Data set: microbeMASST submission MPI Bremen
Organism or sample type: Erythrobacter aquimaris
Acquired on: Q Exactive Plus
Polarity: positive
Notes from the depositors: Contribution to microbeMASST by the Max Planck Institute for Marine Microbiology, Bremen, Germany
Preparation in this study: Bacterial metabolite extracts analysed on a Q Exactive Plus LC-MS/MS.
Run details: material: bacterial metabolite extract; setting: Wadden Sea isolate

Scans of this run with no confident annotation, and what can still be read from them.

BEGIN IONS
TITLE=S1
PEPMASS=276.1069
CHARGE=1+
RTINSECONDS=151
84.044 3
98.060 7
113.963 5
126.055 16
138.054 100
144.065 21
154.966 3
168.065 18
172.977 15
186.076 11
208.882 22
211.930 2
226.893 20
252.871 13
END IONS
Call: [M+H-H2O]+ of C11H19NO8, probably N-Acetylmuramic Acid, CC(=O)NC1C(O)OC(CO)C(O)C1OC(C)C(=O)O. Class: Organooxygen compounds.
Assigned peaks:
- 98.060 C5H8NO+
- 126.055 C6H8NO2+
- 138.054 C7H8NO2+
- 144.065 C6H10NO3+
- 168.065 C8H10NO3+
- 186.076 C8H12NO4+ (C3H6O3 lost)
Candidates, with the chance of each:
- N-Acetylmuramic Acid, CC(=O)NC1C(O)OC(CO)C(O)C1OC(C)C(=O)O as [M+H-H2O]+ (0.74)
- CC(O)=NC1C2OCC(O2)C(O)C1OC(C)C(=O)O as [M+H]+ (0.13)
- other (0.13)

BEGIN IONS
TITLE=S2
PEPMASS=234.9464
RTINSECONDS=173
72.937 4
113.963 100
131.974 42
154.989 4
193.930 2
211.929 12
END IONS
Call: Likely inorganic or metal-containing ion.

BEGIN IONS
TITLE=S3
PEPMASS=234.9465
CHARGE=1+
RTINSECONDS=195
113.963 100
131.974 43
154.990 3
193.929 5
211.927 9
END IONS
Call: Likely inorganic or metal-containing ion.

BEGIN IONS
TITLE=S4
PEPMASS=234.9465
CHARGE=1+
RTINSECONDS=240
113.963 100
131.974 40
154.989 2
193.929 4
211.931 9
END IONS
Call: Likely inorganic or metal-containing ion.

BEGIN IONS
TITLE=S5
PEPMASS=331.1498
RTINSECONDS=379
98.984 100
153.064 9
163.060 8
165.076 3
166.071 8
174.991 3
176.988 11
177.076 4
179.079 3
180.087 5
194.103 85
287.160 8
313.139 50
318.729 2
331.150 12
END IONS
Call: Best ion formula, uncertain: C15H19N6O3+.
Assigned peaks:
- 163.060 C7H7N4O+
- 166.071 C6H8N5O+
- 180.087 C7H10N5O+
- 194.103 C8H12N5O+
- 287.160 C14H19N6O+ (CO2 lost)
- 313.139 C15H17N6O2+ (H2O lost)
- 331.150 C15H19N6O3+ (precursor)
Candidates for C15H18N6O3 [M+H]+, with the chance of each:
- CN1c2c(nc(N)[nH]c2=O)NCC1CNc1ccc(C(=O)O)cc1 (0.34)
- Nc1nc2c(c(=O)[nH]1)NC(CCNc1ccc(C(=O)O)cc1)CN2 (0.12)
- other (0.54)

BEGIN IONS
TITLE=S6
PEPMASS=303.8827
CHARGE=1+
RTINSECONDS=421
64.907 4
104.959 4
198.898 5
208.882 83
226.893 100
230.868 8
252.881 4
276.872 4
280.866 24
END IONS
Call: Likely inorganic or metal-containing ion.

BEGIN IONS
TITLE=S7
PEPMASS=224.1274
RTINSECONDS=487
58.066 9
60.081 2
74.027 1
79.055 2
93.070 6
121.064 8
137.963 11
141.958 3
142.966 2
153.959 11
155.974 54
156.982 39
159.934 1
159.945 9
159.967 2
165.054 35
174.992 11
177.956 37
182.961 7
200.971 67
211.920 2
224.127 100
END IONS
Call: Best ion formula, uncertain: C12H18NO3+. This scan alone may not settle the call. Some main peaks are unassigned, so the spectrum may be mixed.

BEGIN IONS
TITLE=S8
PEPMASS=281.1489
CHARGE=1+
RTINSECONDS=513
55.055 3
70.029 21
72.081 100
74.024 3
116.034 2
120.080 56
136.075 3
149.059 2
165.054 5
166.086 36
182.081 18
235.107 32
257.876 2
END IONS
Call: [M+H]+ of C14H20N2O4; probably Val-Tyr, CC(C)C(N)C(=O)NC(Cc1ccc(O)cc1)C(=O)O or a near isomer. Class: Carboxylic acids and derivatives.
Assigned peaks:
- 70.029 C3H4NO+
- 72.081 C4H10N+
- 120.080 C8H10N+
- 165.054 C9H9O3+
- 166.086 C9H12NO2+
- 182.081 C9H12NO3+ (C5H9NO lost)
- 235.107 C12H15N2O3+ (C2H6O lost)
Candidates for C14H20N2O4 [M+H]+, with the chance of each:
- Val-Tyr, CC(C)C(N)C(=O)NC(Cc1ccc(O)cc1)C(=O)O (0.47)
- other (0.53)

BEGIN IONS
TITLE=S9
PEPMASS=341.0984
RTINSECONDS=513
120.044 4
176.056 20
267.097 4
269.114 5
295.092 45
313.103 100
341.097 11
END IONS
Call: [M+H]+ of C15H12N6O4; best candidate, uncertain: Nc1nc2ncc(CN(C=O)c3ccc(C(=O)O)cc3)nc2c(=O)[nH]1.
Assigned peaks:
- 176.056 C7H6N5O+
- 269.114 C13H13N6O+ (C2O3 lost)
- 295.092 C14H11N6O2+ (CH2O2 lost)
- 313.103 C14H13N6O3+ (CO lost)
- 341.097 C15H13N6O4+ (precursor)
Candidates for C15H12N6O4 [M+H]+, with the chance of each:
- Nc1nc2ncc(CN(C=O)c3ccc(C(=O)O)cc3)nc2c(=O)[nH]1 (0.56)
- Nc1nc2ncc(CNc3ccc(C(=O)C(=O)O)cc3)nc2c(=O)[nH]1 (0.05)
- other (0.39)

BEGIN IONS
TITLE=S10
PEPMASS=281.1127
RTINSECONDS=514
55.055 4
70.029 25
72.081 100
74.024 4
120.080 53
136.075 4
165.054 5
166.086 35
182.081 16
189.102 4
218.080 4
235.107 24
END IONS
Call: [M+H]+ of C13H16N2O5; probably Asp-Phe, NC(CC(=O)O)C(=O)NC(Cc1ccccc1)C(=O)O or a near isomer. Class: Carboxylic acids and derivatives.
Assigned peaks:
- 55.055 C4H7+
- 70.029 C3H4NO+
- 72.081 C4H10N+
- 120.080 C8H10N+
- 165.054 C9H9O3+
- 166.086 C9H12NO2+
- 182.081 C9H12NO3+ (C4H5NO2 lost)
- 235.107 C12H15N2O3+ (CH2O2 lost)
Candidates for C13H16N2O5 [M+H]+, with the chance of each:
- Asp-Phe, NC(CC(=O)O)C(=O)NC(Cc1ccccc1)C(=O)O (0.82)
- other (0.18)

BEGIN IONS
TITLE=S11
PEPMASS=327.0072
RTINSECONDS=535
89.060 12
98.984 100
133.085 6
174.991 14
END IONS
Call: Composition C9H19Cl3O4P+; not identified further.

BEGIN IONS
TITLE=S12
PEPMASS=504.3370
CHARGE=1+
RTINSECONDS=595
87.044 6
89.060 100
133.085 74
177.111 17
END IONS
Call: [M+NH4]+ of C22H46O11; best candidate, uncertain: CCOCCOCCOCCOCCOCCOCCOCCOCCOCCOCCO. Class: Organooxygen compounds.
Assigned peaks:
- 87.044 C4H7O2+
- 89.060 C4H9O2+
- 133.085 C6H13O3+
- 177.111 C8H17O4+
Candidates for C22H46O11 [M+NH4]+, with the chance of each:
- CCOCCOCCOCCOCCOCCOCCOCCOCCOCCOCCO (0.63)
- OCCOCCOCCOCCOCCCCOCCOCCOCCOCCOCCO (0.03)
- other (0.34)

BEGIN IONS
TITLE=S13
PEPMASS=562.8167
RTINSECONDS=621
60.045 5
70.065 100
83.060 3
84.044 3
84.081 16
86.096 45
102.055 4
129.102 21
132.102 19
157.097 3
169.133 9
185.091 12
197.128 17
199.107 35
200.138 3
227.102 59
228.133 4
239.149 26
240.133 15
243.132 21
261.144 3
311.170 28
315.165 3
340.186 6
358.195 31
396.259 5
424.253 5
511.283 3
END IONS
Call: By mass alone: 132.102 C6H14NO2+, 86.096 C5H12N+, 84.081 C5H10N+, 70.065 C4H8N+, 60.045 C2H6NO+.

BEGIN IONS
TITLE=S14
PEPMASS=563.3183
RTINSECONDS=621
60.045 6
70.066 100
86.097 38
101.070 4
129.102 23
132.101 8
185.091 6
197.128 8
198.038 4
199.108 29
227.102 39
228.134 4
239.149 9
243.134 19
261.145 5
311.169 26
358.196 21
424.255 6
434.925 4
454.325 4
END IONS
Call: By mass alone: 129.102 C6H13N2O+, 86.097 C5H12N+, 70.066 C4H8N+, 60.045 C2H6NO+.

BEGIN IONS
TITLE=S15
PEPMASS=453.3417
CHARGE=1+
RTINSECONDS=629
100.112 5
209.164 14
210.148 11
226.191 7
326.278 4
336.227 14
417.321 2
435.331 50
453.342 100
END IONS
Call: [M+H]+ of C24H44N4O4; best candidate, uncertain: O=C1CCCCC(=O)NCCCCCCNC(=O)CCCCC(=O)NCCCCCCN1. Class: Lactams.
Assigned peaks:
- 100.112 C6H14N+
- 209.164 C12H21N2O+
- 210.148 C12H20NO2+
- 226.191 C12H24N3O+
- 336.227 C18H30N3O3+
- 435.331 C24H43N4O3+ (H2O lost)
- 453.342 C24H45N4O4+ (precursor)
Candidates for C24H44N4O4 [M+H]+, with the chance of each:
- O=C1CCCCC(=O)NCCCCCCNC(=O)CCCCC(=O)NCCCCCCN1 (0.63)
- O=C1CCCCCNC(=O)CCCCCNC(=O)CCCCCNC(=O)CCCCCN1 (0.08)
- other (0.29)

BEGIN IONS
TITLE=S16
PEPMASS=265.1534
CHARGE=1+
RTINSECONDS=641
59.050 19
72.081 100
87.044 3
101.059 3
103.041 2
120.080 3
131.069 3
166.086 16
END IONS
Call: [M+H]+ of C14H20N2O3; probably Valylphenylalanine, CC(C)C(N)C(=O)NC(Cc1ccccc1)C(=O)O or a near isomer. Class: Carboxylic acids and derivatives.
Assigned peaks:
- 59.050 C3H7O+
- 72.081 C4H10N+
- 166.086 C9H12NO2+ (C5H9NO lost)
Candidates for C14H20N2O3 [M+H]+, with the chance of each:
- Valylphenylalanine, CC(C)C(N)C(=O)NC(Cc1ccccc1)C(=O)O (0.74)
- other (0.26)

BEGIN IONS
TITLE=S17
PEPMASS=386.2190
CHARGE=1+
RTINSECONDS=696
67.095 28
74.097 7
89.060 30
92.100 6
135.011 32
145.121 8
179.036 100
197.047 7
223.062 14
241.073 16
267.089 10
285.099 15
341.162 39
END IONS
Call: Losses from the precursor: C2H7N to 341.162. By mass alone: 89.060 C4H9O2+, 74.097 C4H12N+.

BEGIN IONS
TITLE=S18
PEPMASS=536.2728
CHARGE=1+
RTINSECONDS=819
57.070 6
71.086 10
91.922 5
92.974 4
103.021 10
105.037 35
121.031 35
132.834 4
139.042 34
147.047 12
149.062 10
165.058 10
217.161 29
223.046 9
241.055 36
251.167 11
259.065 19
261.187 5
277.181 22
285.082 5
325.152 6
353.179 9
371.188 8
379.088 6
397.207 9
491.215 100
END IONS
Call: By mass alone: 71.086 C5H11+, 57.070 C4H9+.

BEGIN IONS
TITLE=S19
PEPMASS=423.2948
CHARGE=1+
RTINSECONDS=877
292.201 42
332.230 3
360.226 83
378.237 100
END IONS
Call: Ranked ion formulas (unconfirmed): C22H39N4O4+ (82% of fragment height).
